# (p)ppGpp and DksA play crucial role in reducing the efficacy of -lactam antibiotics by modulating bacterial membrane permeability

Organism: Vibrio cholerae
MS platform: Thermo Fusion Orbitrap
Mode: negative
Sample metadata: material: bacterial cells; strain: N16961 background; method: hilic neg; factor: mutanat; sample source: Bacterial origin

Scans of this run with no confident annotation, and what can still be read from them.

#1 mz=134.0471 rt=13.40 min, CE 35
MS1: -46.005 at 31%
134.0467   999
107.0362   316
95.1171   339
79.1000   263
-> The ion is C5H4N5-. A better scan would help confirm this.

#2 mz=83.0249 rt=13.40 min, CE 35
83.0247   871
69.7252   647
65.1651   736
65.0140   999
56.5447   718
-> Best ion formula, uncertain: C3H3N2O-. A better scan would help confirm this. Some main peaks are unassigned, so the spectrum may be mixed.

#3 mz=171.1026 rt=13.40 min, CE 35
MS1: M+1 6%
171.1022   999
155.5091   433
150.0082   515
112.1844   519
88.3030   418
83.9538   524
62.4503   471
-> Best ion formula, uncertain: C9H15O3-. A better scan would help confirm this. Some main peaks are unassigned, so the spectrum may be mixed.

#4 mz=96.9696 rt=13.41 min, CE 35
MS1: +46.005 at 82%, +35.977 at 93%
90.8827   102
81.2477   87
79.2352   103
78.9587   840 CClO2- loss of H2O
75.2121   84
70.1616   78
63.7361   77
60.9928   999 CHO3- loss of HCl
60.1886   80
-> Ion CH2ClO3-, likely [M-H]- of CH3ClO3; structure open. A better scan would help confirm this. Confidence 0.75.
Possible structures (probability): chloromethanetriol, OC(O)(O)Cl as [M-H]- (0.28); Carbonic acid, O=C(O)O as [M+Cl]- (0.09); none of these (0.63)

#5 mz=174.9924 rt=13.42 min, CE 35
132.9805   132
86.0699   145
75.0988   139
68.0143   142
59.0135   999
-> Precursor loses C2H2O to 132.9805.

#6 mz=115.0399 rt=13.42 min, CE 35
77.0647   626
71.0497   999 C4H7O- loss of CO2
59.8937   626
59.0134   946 C2H3O2- loss of C3H4O
51.9910   686
-> The ion is C5H7O3-. A better scan would help confirm this. Confidence 0.98. The spectrum may be mixed.
Possible structures for C5H8O3 [M-H]- (probability): 5-oxopentanoate, O=CCCCC(=O)O (0.23); 2-(1-hydroxycyclopropyl)acetic acid, O=C(O)CC1(O)CC1 (0.09); 3-Oxopentanoic acid, CCC(=O)CC(=O)O (0.07); alpha-Ketoisovaleric acid, CC(C)C(=O)C(=O)O (0.04); 5-hydroxypent-4-enoic acid, O=C(O)CCC=CO (in silico) (0.03); none of these (0.54)

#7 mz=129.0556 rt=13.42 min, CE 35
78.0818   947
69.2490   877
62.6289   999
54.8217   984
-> Best ion formula, uncertain: C6H9O3-. A better scan would help confirm this. Some main peaks are unassigned, so the spectrum may be mixed.

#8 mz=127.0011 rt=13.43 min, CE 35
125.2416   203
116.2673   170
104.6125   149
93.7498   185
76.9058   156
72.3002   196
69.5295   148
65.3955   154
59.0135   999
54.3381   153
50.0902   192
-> Best ion formula, uncertain: C3H4NaO4-. This ion alone may not settle the call. Some main peaks are unassigned, so the spectrum may be mixed.
